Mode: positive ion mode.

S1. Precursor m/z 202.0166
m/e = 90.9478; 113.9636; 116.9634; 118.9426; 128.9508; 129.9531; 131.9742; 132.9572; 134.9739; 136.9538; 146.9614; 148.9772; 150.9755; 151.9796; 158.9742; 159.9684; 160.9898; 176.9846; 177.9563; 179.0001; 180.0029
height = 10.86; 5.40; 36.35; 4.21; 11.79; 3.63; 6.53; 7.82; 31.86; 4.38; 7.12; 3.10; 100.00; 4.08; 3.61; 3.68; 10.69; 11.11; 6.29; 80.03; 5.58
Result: Likely inorganic or metal-containing ion. Eluted at 1.3 min.

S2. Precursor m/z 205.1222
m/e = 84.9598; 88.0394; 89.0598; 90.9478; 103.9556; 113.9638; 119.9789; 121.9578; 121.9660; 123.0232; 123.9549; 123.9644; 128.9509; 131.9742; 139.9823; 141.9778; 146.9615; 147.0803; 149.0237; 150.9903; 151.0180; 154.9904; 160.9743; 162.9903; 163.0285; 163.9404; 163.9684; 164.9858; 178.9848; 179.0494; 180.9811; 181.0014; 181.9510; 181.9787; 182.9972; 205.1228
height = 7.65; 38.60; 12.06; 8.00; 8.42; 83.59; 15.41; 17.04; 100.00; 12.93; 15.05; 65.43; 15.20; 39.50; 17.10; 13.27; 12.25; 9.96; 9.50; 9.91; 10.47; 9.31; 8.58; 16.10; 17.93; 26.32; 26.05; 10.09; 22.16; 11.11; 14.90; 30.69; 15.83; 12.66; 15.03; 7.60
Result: Best ion formula, uncertain: C13H17O2+. This spectrum alone may not be enough to confirm it. Some main peaks are unassigned, so the spectrum may be mixed. Eluted at 1.4 min.

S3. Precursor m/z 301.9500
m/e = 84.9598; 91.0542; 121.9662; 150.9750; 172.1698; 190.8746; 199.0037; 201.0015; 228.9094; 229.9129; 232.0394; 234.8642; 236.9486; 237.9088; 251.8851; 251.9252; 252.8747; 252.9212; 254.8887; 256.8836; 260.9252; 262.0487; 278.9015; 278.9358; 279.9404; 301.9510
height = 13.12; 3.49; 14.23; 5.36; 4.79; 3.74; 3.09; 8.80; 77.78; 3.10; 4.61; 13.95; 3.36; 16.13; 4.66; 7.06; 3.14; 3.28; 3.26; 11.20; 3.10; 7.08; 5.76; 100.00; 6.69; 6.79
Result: Likely inorganic or metal-containing ion. Eluted at 1.5 min.

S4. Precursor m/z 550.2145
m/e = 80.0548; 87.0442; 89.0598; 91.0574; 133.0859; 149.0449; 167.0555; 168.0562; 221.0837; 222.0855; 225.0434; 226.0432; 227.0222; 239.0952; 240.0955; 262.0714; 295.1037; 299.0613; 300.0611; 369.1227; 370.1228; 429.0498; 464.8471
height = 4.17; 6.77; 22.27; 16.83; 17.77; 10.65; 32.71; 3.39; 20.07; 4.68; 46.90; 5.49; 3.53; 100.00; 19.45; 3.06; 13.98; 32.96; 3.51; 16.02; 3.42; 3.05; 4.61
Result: Likely siloxane background ion. Eluted at 1.1 min.

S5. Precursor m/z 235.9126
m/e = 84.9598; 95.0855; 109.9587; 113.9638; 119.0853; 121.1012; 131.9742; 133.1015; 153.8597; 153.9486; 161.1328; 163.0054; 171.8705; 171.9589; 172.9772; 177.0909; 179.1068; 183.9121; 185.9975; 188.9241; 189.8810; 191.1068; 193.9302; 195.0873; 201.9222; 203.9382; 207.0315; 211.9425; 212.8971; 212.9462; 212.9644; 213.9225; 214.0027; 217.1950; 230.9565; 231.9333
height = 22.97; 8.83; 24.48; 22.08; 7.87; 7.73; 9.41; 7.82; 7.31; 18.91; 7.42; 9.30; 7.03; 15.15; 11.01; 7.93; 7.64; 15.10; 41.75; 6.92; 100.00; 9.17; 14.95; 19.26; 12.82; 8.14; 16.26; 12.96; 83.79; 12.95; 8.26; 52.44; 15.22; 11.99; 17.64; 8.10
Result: Likely inorganic or metal-containing ion. Eluted at 1.4 min.

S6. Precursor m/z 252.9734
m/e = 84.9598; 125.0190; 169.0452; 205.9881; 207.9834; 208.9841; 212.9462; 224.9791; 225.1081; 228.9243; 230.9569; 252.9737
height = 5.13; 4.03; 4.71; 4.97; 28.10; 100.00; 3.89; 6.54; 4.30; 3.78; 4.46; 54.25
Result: Likely inorganic or metal-containing ion. Eluted at 1.2 min.

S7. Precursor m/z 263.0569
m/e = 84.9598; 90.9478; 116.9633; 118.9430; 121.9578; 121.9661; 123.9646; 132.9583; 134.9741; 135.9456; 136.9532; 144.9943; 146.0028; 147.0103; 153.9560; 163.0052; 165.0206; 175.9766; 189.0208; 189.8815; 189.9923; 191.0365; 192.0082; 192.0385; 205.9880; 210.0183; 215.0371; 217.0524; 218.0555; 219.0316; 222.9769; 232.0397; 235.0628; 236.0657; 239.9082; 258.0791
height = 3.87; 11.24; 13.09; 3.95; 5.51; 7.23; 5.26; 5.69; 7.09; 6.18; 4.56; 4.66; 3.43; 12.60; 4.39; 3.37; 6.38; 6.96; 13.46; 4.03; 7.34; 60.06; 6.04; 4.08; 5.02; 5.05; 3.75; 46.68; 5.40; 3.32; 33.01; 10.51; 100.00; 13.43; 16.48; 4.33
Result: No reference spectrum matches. Candidate ion formulas, none certain: C10H15O6S+ 0.51. If right, neutral C10H14O6S, [M+H]+. If C10H15O6S+: fragments: 235.0628 C9H15O5S+, 217.0524 C9H13O4S+, 191.0365 C7H11O4S+, 189.0208 C7H9O4S+, 165.0206 C5H9O4S+, 147.0103 C5H7O3S+, 144.9943 C5H5O3S+, 136.9532 C2HO5S+, 134.9741 C3H3O4S+, 132.9583 C3HO4S+, 116.9633 C3HO3S+. Mass differences fit CO to 235.0628, CH2O2 to 217.0524. Eluted at 1.3 min.

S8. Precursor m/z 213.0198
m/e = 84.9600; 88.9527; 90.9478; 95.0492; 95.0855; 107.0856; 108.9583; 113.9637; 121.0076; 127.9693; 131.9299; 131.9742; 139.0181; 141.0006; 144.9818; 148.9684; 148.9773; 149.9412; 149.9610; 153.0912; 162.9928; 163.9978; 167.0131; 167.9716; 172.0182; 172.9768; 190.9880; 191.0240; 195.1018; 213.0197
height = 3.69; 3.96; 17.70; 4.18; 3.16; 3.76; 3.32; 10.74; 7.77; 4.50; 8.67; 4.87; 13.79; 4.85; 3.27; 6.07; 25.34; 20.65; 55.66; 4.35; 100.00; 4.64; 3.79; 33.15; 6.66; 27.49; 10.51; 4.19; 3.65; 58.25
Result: Likely inorganic or metal-containing ion. This scan alone may not settle the call. Eluted at 1.1 min.

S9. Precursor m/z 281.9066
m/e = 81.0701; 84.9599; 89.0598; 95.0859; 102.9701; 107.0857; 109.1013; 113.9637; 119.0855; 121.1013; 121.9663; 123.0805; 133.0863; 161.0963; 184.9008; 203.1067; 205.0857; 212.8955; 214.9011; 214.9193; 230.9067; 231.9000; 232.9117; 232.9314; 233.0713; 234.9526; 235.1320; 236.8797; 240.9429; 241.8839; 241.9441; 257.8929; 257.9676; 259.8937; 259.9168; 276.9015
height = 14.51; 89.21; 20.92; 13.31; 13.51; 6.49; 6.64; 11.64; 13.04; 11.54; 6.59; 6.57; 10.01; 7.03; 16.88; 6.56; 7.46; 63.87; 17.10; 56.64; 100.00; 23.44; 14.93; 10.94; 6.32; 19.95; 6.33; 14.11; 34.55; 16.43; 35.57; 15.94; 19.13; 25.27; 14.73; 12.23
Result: Likely inorganic or metal-containing ion. Eluted at 1.4 min.

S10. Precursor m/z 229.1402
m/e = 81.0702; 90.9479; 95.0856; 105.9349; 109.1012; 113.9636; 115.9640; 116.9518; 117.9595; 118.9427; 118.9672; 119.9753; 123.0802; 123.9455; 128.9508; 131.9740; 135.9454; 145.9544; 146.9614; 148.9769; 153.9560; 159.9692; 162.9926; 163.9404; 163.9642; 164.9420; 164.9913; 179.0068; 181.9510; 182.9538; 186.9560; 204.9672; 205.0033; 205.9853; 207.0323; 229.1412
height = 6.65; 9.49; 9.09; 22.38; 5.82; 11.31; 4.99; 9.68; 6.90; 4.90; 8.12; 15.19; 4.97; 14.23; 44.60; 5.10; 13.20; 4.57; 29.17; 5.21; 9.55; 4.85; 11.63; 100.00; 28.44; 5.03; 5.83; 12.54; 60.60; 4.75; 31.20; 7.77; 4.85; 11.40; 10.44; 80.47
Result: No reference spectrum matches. No confident formula. Eluted at 1.3 min.

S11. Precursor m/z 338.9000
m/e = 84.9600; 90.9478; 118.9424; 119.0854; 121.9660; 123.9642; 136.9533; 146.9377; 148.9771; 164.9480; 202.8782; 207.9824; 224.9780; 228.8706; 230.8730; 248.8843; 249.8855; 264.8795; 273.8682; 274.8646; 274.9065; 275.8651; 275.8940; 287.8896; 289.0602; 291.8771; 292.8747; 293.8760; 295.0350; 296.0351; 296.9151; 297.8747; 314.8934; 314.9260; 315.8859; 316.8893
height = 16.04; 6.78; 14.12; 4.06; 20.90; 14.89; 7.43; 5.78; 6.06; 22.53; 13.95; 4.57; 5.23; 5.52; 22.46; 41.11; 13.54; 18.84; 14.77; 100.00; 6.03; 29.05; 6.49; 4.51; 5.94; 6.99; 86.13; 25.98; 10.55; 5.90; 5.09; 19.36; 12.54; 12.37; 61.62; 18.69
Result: Likely inorganic or metal-containing ion. Eluted at 1.1 min.

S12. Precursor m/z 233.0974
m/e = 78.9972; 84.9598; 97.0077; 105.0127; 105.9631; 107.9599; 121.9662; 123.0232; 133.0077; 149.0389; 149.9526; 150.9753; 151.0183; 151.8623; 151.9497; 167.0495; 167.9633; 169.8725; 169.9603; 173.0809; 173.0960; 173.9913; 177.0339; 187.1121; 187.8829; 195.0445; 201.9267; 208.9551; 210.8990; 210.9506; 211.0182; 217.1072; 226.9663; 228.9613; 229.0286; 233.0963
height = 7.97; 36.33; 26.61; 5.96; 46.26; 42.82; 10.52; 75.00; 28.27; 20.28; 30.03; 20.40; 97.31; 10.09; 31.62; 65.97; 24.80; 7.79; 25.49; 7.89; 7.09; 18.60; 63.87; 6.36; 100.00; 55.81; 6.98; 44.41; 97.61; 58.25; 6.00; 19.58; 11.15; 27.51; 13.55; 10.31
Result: Probably not a sample metabolite as such: calcium adduct ion, CaC8H21N2OS+. Eluted at 1.3 min.

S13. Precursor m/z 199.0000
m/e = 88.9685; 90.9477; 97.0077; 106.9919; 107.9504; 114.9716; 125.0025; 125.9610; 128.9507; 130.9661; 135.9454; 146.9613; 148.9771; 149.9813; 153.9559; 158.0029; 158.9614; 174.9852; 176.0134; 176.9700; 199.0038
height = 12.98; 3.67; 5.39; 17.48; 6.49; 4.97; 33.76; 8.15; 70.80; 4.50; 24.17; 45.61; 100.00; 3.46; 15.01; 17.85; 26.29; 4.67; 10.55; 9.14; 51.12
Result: Likely inorganic or metal-containing ion. Eluted at 1.2 min.

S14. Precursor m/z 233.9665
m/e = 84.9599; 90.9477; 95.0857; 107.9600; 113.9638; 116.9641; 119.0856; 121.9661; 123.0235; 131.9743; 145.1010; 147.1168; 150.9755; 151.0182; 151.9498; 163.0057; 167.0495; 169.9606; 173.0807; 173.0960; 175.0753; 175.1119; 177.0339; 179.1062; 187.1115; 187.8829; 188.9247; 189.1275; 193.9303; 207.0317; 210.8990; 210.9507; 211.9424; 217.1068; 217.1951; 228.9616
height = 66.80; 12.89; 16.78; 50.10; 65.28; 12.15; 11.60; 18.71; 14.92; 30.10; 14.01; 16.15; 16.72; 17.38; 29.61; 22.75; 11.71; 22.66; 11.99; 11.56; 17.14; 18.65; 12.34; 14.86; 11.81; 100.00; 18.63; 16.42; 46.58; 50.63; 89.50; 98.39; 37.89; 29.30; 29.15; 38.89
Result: Likely inorganic or metal-containing ion. Eluted at 1.1 min.

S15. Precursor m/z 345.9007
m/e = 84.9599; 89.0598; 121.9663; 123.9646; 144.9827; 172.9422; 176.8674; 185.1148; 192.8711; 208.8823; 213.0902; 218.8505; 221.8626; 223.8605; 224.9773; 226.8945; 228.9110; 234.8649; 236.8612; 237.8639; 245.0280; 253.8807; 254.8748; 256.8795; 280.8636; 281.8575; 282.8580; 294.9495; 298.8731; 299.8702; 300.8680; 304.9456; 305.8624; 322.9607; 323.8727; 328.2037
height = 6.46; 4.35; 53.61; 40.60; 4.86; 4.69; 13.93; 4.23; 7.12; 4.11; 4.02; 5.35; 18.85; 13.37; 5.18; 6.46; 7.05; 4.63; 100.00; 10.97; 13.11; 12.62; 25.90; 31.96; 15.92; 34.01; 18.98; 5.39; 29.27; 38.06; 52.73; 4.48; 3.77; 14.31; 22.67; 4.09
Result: Likely inorganic or metal-containing ion. Eluted at 1.1 min.

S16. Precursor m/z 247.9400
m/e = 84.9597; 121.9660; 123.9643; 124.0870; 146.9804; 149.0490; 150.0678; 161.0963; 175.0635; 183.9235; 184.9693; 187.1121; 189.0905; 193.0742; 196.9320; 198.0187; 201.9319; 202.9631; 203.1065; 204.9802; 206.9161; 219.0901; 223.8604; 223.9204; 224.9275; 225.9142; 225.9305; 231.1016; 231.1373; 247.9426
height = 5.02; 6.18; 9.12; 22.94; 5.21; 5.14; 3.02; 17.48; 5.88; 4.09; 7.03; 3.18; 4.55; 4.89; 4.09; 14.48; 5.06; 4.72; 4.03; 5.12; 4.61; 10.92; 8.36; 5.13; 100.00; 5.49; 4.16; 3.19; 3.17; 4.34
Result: Likely inorganic or metal-containing ion. Eluted at 1.2 min.

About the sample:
MS platform: Q Exactive
Run type: blank
Data set: ONR RatStudy
